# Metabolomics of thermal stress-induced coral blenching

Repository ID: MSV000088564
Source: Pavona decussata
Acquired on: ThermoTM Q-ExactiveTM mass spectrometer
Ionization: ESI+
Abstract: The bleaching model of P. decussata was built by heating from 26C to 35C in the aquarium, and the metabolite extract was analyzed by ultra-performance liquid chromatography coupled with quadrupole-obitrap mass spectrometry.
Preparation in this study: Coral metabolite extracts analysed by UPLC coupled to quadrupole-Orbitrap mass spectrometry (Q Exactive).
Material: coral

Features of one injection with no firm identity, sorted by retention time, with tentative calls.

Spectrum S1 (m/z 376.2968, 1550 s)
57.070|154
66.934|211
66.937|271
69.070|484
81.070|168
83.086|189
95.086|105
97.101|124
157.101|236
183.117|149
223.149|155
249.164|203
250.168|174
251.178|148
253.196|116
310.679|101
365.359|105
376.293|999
Low-mass fragments fit 157.101 C12H13+, 97.101 C7H13+, 95.086 C7H11+, 83.086 C6H11+, 81.070 C6H9+, 69.070 C5H9+, 57.070 C4H9+.

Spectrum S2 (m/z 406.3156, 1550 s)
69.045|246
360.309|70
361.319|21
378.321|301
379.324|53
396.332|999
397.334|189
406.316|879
Neutral losses: CO to 378.321. Low-mass fragments fit 69.045 C3H5N2+.

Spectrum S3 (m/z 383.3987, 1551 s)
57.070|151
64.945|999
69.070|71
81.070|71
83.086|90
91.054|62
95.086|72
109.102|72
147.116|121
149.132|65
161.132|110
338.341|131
Neutral losses: C2H7N to 338.341. Low-mass fragments fit 161.132 C12H17+, 149.132 C11H17+, 147.116 C11H15+, 109.102 C8H13+, 95.086 C7H11+, 91.054 C7H7+, 83.086 C6H11+, 81.070 C6H9+, 69.070 C5H9+, 57.070 C4H9+.
